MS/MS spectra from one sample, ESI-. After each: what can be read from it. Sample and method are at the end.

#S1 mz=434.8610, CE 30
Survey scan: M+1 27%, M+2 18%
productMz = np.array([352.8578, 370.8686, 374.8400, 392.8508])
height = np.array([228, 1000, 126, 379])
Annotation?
Reads as inorganic or metal-containing ion. Estimated probability 0.80. Retention 5.5 min.

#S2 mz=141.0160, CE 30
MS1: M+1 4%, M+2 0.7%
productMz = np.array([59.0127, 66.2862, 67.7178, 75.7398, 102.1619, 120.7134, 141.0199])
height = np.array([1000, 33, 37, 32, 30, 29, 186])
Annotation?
Tentative composition C4H6NaO4-. This ion alone may not settle the call. Estimated probability 0.67. Retention 5.5 min.
Peak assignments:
  59.0127 C2H3O2- (loss of C2H3NaO2)

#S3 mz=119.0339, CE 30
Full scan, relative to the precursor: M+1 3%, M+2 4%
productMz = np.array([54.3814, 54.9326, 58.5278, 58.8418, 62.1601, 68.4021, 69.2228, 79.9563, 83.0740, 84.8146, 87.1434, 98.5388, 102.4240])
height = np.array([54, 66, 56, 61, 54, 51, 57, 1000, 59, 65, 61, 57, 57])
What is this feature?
Tentative composition C4H7O4-. A better scan would help confirm this. Much of the strong signal is not assigned to this ion. Retention 5.5 min.

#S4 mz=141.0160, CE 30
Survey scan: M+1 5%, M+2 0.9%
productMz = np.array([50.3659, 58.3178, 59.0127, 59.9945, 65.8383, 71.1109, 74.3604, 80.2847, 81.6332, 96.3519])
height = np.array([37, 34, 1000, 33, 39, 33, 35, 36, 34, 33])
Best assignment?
Tentative composition C4H6NaO4-. This ion alone may not settle the call. Estimated probability 0.68. Retention 5.6 min.
Peak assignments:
  59.0127 C2H3O2- (loss of C2H3NaO2)

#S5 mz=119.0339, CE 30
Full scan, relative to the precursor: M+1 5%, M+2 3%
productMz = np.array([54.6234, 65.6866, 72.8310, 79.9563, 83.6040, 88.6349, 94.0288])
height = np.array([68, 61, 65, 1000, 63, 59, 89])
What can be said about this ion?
Tentative composition C4H7O4-. A better scan would help confirm this. Much of the strong signal is not assigned to this ion. Retention 5.6 min.

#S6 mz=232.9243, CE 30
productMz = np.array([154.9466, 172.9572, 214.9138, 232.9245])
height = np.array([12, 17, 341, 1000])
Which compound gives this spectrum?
Reads as inorganic or metal-containing ion. Estimated probability 0.80. Retention 5.6 min.

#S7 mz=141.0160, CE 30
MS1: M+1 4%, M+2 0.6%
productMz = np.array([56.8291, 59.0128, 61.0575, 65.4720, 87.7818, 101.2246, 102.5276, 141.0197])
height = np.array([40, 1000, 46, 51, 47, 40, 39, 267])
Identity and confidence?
Tentative composition C4H6NaO4-. This ion alone may not settle the call. Estimated probability 0.61. Retention 5.6 min.
Peak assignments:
  59.0128 C2H3O2- (loss of C2H3NaO2)

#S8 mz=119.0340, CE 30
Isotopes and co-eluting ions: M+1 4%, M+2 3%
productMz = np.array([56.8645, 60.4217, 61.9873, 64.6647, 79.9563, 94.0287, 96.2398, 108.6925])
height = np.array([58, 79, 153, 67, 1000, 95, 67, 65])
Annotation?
Tentative composition C4H7O4-. A better scan would help confirm this. Much of the strong signal is not assigned to this ion. Retention 5.7 min.

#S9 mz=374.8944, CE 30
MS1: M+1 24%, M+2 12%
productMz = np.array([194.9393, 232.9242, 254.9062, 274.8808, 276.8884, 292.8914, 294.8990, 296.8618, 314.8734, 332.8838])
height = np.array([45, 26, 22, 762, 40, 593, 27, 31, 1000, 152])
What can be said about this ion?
Reads as inorganic or metal-containing ion. Estimated probability 0.80. Retention 5.7 min.

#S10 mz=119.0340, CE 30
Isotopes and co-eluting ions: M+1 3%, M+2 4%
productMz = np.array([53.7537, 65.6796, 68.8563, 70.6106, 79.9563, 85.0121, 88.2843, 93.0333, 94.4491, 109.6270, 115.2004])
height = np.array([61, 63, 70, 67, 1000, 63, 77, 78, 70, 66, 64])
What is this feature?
Tentative composition C4H7O4-. A better scan would help confirm this. Much of the strong signal is not assigned to this ion. Retention 5.8 min.

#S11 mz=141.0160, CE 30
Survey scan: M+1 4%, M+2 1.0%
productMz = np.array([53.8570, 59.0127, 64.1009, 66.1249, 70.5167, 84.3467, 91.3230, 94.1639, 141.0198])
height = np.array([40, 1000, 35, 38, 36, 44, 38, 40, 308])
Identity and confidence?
Tentative composition C4H6NaO4-. This ion alone may not settle the call. Estimated probability 0.67. Retention 5.8 min.
Peak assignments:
  59.0127 C2H3O2- (loss of C2H3NaO2)

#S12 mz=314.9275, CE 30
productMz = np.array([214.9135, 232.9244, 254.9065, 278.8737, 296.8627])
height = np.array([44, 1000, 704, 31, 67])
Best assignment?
Reads as inorganic or metal-containing ion. Estimated probability 0.80. Retention 5.8 min.

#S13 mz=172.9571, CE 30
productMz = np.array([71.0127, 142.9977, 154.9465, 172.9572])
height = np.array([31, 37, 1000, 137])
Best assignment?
Reads as inorganic or metal-containing ion. Estimated probability 0.80. Retention 5.9 min.

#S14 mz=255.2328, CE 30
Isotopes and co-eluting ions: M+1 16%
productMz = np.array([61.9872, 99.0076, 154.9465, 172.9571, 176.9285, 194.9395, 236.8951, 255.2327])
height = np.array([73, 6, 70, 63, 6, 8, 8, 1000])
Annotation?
Composition C16H31O2-; not identified further. A better scan would help confirm this. Retention 5.9 min.

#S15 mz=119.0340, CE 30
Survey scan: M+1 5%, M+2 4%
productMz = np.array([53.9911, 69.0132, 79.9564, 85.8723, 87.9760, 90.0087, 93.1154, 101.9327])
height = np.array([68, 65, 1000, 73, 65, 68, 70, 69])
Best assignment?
Tentative composition C4H7O4-. A better scan would help confirm this. Much of the strong signal is not assigned to this ion. Retention 6.0 min.

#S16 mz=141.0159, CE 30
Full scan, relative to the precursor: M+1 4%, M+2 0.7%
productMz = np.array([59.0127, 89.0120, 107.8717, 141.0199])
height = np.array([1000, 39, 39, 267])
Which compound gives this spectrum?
Tentative composition C4H6NaO4-. This ion alone may not settle the call. Estimated probability 0.64. Retention 6.0 min.
Peak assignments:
  59.0127 C2H3O2- (loss of C2H3NaO2)

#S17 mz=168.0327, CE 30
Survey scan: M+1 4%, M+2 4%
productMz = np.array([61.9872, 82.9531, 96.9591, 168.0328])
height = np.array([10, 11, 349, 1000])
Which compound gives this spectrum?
Reads as inorganic or metal-containing ion. Estimated probability 0.80. Retention 6.1 min.

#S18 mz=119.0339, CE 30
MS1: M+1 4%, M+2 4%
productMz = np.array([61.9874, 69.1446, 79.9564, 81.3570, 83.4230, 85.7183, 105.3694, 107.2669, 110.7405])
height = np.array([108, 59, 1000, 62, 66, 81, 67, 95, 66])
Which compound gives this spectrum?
Tentative composition C4H7O4-. A better scan would help confirm this. Much of the strong signal is not assigned to this ion. Retention 6.1 min.

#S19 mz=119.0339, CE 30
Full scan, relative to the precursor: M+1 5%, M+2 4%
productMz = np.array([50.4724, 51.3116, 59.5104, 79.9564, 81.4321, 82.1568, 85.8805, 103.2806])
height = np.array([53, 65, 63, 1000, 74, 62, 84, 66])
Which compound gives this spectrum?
Tentative composition C4H7O4-. A better scan would help confirm this. Much of the strong signal is not assigned to this ion. Retention 6.2 min.

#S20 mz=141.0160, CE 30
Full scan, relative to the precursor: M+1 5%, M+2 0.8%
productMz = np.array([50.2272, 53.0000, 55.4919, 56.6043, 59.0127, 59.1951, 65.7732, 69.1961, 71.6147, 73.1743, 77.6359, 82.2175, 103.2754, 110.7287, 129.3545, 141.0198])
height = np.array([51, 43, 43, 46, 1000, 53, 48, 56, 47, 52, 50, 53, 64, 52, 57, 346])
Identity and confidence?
Tentative composition C4H6NaO4-. This ion alone may not settle the call. Estimated probability 0.62. Retention 6.3 min.
Peak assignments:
  53.0000 CH2NaO- (loss of C3H4O3)
  59.0127 C2H3O2- (loss of C2H3NaO2)

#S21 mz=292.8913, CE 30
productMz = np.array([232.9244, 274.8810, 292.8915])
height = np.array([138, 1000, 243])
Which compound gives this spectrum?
Reads as inorganic or metal-containing ion. A better scan would help confirm this. Estimated probability 0.78. Retention 6.3 min.

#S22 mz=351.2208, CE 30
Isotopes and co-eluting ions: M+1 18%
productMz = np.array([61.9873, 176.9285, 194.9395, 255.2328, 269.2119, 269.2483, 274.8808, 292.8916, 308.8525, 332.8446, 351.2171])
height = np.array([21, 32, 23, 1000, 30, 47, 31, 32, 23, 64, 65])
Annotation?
Tentative formulas, best first: C17H35O5S-, score 0.37. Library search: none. Retention 6.4 min.

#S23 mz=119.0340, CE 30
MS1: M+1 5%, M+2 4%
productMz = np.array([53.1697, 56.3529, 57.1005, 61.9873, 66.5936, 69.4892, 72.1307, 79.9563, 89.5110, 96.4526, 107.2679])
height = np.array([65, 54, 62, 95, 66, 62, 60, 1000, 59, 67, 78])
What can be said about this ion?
Tentative composition C4H7O4-. A better scan would help confirm this. Much of the strong signal is not assigned to this ion. Retention 6.4 min.

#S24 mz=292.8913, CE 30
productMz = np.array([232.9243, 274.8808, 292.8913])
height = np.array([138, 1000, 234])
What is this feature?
Reads as inorganic or metal-containing ion. A better scan would help confirm this. Estimated probability 0.78. Retention 6.4 min.

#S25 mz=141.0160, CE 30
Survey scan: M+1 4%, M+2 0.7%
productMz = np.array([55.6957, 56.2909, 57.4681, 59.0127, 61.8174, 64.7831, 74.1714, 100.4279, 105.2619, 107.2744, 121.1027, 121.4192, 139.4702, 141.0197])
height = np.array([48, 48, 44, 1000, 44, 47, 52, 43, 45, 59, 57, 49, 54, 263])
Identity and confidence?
Tentative composition C4H6NaO4-. This ion alone may not settle the call. Estimated probability 0.69. Retention 6.4 min.
Peak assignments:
  59.0127 C2H3O2- (loss of C2H3NaO2)

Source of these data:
Organism: Mus musculus
Mass spectrometer: Thermo Q Exactive HF-X Orbitrap
Sample: method: HILIC negative mode; genotype: wild type; material: Liver; treatment: fed (control); extract: acetonitrile/methanol/water 4/4/2; chromatography: HILIC; Merck ZIC-HILIC (2.1x100 mm, 3.5 μm)
Project: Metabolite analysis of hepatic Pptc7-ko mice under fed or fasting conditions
